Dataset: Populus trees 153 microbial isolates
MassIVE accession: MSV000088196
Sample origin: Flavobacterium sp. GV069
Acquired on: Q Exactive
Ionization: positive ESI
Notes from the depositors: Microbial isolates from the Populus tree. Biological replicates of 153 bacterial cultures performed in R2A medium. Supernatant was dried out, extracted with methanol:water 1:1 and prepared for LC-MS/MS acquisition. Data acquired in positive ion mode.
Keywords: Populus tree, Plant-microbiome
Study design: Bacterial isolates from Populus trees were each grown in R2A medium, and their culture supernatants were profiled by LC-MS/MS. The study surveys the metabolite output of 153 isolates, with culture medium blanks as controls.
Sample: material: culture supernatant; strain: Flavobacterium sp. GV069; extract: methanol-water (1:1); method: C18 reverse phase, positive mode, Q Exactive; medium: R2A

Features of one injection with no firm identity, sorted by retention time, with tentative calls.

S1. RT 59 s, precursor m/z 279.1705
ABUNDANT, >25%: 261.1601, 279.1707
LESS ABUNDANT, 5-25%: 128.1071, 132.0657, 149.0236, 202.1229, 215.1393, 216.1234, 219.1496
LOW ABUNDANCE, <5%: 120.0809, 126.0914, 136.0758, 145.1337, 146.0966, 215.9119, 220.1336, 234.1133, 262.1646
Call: Likely formula C15H22N2O3 ([M+H]+, ion C15H23N2O3+).
Fragment ions: 279.1707 = C15H23N2O3+ precursor; 261.1601 = C15H21N2O2+; 234.1133 = C13H16NO3+; 220.1336 = C13H18NO2+; 219.1496 = C13H19N2O+; 215.1393 = C10H19N2O3+; 202.1229 = C13H16NO+; 149.0236 = C8H5O3+; 146.0966 = C10H12N+; 145.1337 = C7H17N2O+; 136.0758 = C8H10NO+; 132.0657 = C5H10NO3+; 128.1071 = C7H14NO+; 126.0914 = C7H12NO+; 120.0809 = C8H10N+

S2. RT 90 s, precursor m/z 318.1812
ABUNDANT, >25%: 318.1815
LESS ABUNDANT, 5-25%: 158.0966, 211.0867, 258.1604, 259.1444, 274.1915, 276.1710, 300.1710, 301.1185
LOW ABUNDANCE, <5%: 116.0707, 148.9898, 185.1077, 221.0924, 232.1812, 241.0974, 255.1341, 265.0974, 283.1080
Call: Tentative composition C17H24N3O3+.
Fragment ions: 318.1815 = C17H24N3O3+ precursor; 300.1710 = C17H22N3O2+; 276.1710 = C15H22N3O2+; 274.1915 = C16H24N3O+; 259.1444 = C15H19N2O2+; 258.1604 = C15H20N3O+; 241.0974 = C14H13N2O2+; 232.1812 = C14H22N3+; 221.0924 = C11H13N2O3+; 185.1077 = C12H13N2+; 158.0966 = C11H12N+; 116.0707 = C5H10NO2+

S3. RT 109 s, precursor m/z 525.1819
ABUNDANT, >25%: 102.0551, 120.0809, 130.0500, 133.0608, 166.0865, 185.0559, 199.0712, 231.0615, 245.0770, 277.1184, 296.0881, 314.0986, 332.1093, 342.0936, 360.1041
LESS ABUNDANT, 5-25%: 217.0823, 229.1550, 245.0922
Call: Small ions: 166.0865 C9H12NO2+, 130.0500 C5H8NO3+, 120.0809 C8H10N+, 102.0551 C4H8NO2+.

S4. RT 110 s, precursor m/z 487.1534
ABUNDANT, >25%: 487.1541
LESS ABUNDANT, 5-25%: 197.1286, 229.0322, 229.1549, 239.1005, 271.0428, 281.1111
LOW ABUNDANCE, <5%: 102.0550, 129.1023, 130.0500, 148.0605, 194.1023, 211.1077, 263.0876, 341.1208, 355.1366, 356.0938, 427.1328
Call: Likely formula C18H28N2O12 ([M+Na]+, ion C18H28N2NaO12+). This ion alone may not settle the call.
Fragment ions: 487.1541 = C18H28N2NaO12+ precursor; 427.1328 = C16H24N2NaO10+; 355.1366 = C15H24NaO8+; 341.1208 = C14H22NaO8+; 281.1111 = C11H18N2NaO5+; 271.0428 = C9H12NaO8+; 263.0876 = C9H15N2O7+; 239.1005 = C9H16N2NaO4+; 229.1549 = C11H21N2O3+; 229.0322 = C7H10NaO7+; 211.1077 = C10H15N2O3+; 197.1286 = C10H17N2O2+; 194.1023 = C7H16NO5+; 148.0605 = C5H10NO4+; 130.0500 = C5H8NO3+; 129.1023 = C6H13N2O+; 102.0550 = C4H8NO2+

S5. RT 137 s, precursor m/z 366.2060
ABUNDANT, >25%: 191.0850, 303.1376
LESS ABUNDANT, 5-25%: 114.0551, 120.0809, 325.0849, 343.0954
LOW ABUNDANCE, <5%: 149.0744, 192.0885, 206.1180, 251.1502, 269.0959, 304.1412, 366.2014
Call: Small ions: 120.0809 C8H10N+, 114.0551 C5H8NO2+. Formula candidates: C15H32N3O5S+ (65% of fragment height).

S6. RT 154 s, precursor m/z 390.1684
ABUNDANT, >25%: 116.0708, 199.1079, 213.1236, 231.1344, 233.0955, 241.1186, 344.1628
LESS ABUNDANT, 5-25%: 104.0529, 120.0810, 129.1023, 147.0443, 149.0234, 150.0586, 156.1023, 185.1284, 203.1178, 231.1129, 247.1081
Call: Losses from the precursor: CH2O2 to 344.1628. Small ions: 156.1023 C8H14NO2+, 129.1023 C6H13N2O+, 120.0810 C8H10N+, 116.0708 C5H10NO2+. Formula candidates: C16H28N3O6S+ (94% of fragment height).

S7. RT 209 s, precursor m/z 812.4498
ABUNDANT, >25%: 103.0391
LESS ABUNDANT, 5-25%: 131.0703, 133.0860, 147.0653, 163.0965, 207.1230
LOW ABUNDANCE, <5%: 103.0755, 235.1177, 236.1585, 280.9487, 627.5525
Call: Small ions: 163.0965 C7H15O4+, 147.0653 C6H11O4+, 133.0860 C6H13O3+, 131.0703 C6H11O3+, 103.0391 C4H7O3+.
